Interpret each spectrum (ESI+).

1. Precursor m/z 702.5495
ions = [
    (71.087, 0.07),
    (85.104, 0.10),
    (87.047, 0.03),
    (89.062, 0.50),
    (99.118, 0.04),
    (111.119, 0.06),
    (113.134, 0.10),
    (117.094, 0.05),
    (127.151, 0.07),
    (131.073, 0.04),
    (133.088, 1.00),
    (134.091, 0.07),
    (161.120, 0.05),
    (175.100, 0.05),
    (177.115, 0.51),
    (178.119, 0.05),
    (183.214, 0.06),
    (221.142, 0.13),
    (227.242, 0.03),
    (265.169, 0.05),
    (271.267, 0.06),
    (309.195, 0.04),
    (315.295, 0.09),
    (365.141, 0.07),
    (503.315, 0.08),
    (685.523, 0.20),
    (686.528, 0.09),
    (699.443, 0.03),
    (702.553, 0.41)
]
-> Neutral losses: NH3 to 685.523. Fragments with one fitting formula: 113.134 C8H17+. No confident formula. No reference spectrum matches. Eluted at 437 s.

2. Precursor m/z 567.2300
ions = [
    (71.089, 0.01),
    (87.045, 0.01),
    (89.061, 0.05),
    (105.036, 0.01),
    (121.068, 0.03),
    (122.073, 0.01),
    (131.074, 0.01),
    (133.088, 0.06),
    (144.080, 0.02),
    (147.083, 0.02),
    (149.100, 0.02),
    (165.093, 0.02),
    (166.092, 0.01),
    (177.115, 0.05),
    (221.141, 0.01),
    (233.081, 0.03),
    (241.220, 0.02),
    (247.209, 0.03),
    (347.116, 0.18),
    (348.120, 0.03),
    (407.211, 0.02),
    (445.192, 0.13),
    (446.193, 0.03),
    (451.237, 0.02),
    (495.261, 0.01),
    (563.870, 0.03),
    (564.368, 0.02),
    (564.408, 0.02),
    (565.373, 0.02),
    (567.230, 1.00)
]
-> Fragments with one fitting formula: 89.061 C4H9O2+, 87.045 C4H7O2+. Possible markers: 89.061 (polyethylene glycol unit). No confident formula. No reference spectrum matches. Eluted at 425 s.

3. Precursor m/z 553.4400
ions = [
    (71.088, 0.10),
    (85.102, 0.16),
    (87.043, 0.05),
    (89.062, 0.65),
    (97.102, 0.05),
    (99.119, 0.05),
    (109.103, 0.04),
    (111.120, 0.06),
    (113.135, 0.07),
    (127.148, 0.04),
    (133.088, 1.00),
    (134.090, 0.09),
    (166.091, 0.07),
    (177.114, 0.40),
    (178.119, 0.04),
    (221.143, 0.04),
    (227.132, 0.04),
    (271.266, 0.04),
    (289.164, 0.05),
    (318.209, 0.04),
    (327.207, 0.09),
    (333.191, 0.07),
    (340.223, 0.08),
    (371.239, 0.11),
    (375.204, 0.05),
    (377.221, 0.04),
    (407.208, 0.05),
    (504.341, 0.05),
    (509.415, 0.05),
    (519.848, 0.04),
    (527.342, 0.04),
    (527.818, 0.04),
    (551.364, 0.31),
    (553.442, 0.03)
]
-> Best ion formula, uncertain: C28H61N2O8+. Another ion of the same compound would help confirm this. Confidence 0.58. Eluted at 439 s.
Peaks: m/z 553.442 C28H61N2O8+ (precursor); m/z 509.415 C26H57N2O7+ (loss of C2H4O); m/z 371.239 C15H35N2O8+; m/z 289.164 C14H25O6+; m/z 271.266 C17H35O2+; m/z 127.148 C9H19+; m/z 97.102 C7H13+; m/z 87.043 C4H7O2+; m/z 85.102 C6H13+

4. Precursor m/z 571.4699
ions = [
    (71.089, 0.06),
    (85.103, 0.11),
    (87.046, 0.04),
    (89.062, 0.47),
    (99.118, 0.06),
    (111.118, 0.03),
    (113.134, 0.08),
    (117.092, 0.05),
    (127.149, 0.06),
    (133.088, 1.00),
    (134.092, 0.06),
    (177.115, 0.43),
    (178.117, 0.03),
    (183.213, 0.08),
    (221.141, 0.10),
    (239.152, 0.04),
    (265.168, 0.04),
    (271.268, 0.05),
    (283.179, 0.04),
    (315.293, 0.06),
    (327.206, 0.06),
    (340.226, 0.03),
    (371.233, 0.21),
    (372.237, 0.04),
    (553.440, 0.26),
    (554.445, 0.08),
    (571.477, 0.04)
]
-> Fragments with one fitting formula: 127.149 C9H19+, 117.092 C6H13O2+, 113.134 C8H17+, 99.118 C7H15+, 85.103 C6H13+. No confident formula. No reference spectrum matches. Eluted at 443 s.

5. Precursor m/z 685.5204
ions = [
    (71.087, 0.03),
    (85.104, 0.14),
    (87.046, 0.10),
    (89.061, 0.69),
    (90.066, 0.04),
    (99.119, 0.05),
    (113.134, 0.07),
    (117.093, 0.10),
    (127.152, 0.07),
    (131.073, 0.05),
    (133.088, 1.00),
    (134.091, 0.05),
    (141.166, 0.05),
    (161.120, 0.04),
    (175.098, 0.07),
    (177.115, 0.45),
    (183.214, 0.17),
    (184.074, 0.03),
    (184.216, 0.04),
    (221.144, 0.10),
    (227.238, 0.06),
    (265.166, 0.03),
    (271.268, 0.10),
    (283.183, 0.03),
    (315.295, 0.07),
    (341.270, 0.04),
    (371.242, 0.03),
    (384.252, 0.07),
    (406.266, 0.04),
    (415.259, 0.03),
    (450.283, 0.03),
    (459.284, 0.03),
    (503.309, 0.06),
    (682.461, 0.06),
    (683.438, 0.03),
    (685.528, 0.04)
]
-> Fragments with one fitting formula: 117.093 C6H13O2+, 113.134 C8H17+, 89.061 C4H9O2+. Possible markers: 89.061 (polyethylene glycol unit). No confident formula. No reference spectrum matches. Eluted at 445 s.

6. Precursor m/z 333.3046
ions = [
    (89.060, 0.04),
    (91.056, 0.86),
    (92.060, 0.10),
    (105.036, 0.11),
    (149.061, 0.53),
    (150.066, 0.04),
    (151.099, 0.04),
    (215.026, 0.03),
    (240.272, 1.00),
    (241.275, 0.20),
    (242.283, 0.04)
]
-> Best ion formula, uncertain: C19H41O4+. A better scan would help confirm this. Much of the strong signal is not assigned to this ion. Eluted at 446 s.

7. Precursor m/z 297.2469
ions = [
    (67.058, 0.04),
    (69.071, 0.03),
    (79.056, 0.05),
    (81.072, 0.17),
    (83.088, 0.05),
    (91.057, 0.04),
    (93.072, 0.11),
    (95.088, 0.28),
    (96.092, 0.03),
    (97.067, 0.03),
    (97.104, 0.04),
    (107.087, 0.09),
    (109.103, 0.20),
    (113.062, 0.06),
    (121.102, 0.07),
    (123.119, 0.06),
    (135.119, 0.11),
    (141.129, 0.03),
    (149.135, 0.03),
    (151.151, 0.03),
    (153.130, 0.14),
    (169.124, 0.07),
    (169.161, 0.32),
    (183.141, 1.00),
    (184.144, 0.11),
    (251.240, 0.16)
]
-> Neutral losses: CH2O2 to 251.240. Fragments with one fitting formula: 79.056 C6H7+. No confident formula. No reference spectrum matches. Eluted at 425 s.

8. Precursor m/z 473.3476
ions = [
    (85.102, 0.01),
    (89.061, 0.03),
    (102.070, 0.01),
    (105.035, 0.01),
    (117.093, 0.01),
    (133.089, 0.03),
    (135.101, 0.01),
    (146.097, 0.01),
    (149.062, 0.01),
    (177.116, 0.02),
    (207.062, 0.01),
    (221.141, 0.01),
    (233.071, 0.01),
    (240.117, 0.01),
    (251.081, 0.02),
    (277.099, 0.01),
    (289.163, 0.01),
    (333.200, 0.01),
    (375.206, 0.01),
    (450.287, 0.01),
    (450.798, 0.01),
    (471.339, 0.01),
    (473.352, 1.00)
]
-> Fragments with one fitting formula: 146.097 C10H12N+, 135.101 C6H15O3+, 89.061 C4H9O2+, 85.102 C6H13+. Possible markers: 89.061 (polyethylene glycol unit). No confident formula. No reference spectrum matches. Eluted at 444 s.

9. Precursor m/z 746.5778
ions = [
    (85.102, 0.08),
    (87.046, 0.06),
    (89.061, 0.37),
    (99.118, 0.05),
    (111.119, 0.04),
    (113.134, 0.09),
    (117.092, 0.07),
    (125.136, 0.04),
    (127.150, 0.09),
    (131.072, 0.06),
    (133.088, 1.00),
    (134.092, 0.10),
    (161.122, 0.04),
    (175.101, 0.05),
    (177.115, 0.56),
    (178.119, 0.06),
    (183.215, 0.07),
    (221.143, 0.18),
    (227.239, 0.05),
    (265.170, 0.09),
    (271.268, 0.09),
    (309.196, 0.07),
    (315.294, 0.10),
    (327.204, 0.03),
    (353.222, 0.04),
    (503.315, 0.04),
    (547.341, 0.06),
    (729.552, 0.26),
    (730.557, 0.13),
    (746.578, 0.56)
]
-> Neutral losses: NH3 to 729.552. Candidate ion formulas, none certain: C41H80NO10+ (score 0.54, explains 81%). Under C41H80NO10+: assigned ions: 729.552 C41H77O10+, 227.239 C15H31O+, 131.072 C6H11O3+, 117.092 C6H13O2+, 113.134 C8H17+, 99.118 C7H15+, 85.102 C6H13+. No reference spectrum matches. Eluted at 437 s.

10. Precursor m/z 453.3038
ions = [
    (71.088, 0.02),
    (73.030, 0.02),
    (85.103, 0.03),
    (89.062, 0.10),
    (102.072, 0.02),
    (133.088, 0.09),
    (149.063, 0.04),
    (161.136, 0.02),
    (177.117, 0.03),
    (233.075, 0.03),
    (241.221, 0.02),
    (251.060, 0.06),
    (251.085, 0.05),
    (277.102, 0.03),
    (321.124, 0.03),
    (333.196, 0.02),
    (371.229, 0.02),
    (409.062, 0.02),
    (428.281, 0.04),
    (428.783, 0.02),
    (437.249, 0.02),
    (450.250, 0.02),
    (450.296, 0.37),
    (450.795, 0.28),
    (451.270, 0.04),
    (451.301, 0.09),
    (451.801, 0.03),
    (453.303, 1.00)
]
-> Fragments with one fitting formula: 85.103 C6H13+, 73.030 C3H5O2+. No confident formula. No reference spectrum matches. Eluted at 434 s.

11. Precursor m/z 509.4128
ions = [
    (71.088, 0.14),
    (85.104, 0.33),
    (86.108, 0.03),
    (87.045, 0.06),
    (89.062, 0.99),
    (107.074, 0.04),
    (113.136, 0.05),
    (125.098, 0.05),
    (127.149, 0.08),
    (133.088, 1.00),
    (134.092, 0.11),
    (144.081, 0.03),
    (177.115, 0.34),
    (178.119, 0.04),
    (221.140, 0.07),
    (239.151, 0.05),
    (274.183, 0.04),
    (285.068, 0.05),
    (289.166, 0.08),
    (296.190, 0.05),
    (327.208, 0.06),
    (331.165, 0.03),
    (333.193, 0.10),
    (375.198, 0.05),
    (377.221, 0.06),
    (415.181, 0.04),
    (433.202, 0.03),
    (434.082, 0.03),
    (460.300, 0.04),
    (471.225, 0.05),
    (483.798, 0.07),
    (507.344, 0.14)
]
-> Fragments with one fitting formula: 127.149 C9H19+, 87.045 C4H7O2+. No confident formula. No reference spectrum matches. Eluted at 440 s.

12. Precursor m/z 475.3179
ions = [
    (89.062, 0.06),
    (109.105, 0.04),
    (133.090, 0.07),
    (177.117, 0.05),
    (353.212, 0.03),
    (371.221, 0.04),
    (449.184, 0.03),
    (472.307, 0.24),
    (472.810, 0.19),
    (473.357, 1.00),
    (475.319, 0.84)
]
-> Best ion formula, uncertain: C27H43N2O5+. This spectrum alone may not be enough to confirm it. Much of the strong signal is not assigned to this ion. Eluted at 431 s.

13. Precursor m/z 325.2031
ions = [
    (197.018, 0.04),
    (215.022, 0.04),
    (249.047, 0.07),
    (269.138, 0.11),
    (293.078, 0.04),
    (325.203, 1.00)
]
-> Likely calcium adduct ion: CaC12H33N2O5+. Confidence 0.65. Eluted at 449 s.

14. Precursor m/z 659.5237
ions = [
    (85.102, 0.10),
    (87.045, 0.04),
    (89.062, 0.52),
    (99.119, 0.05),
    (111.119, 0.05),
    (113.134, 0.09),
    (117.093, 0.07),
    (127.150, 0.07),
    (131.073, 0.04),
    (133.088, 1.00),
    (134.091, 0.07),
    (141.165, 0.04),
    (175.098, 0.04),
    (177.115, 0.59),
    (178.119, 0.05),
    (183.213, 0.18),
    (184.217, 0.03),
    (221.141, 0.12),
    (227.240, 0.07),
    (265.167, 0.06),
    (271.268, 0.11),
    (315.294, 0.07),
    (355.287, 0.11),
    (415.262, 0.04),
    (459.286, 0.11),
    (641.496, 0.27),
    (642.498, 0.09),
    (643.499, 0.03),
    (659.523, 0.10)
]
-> Best ion formula, uncertain: C39H72NaO6+. This spectrum alone may not be enough to confirm it. Much of the strong signal is not assigned to this ion. Eluted at 447 s.

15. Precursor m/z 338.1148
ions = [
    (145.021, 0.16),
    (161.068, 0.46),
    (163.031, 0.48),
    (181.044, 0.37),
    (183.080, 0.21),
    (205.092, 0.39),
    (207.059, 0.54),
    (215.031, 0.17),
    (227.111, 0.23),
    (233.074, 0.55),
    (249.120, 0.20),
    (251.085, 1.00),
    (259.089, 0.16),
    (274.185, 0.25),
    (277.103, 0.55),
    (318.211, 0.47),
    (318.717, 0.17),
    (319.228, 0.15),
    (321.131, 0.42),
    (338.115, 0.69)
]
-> Candidate ion formulas, none certain: C16H18F2N3OS+ (score 0.86, explains 76%). If right, neutral C16H17F2N3OS, [M+H]+. Under C16H18F2N3OS+: fragments: 259.089 C14H15N2OS+, 249.120 C14H15F2N2+, 233.074 C12H13N2OS+, 215.031 C13H5F2O+, 207.059 C10H11N2OS+, 181.044 C8H9N2OS+, 163.031 C8H4FN2O+. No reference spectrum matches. Eluted at 436 s.

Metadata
Organism: Homo sapiens
Instrument: maXis
Preparation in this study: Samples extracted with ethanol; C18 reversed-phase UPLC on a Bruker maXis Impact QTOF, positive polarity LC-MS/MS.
Clinical group: healthy late preterm infant
Material: feces
Method: C18 RP-UPLC maXis Impact positive mode
